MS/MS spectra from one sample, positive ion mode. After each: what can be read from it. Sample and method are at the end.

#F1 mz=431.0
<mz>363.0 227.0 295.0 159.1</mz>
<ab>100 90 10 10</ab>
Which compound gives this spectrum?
Reads as inorganic or metal-containing ion. (p = 0.65). Eluted at 46.8 min.

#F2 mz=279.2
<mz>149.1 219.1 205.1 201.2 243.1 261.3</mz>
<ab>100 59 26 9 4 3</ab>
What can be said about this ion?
Ion formula probably C16H32NaO2+. Eluted at 52.2 min.

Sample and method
Study design: Plant-insect interaction between Tithonia diversifolia and the butterfly Chlosyne lacinia was profiled by untargeted LC-MS/MS. Extracts of plant leaves and of insect feces, larvae, pupae, butterflies and eggs were compared to follow how plant metabolites are processed.
Run type: blank
Method: positive mode, ion trap
Project: C.lacinia e T. diversifolia
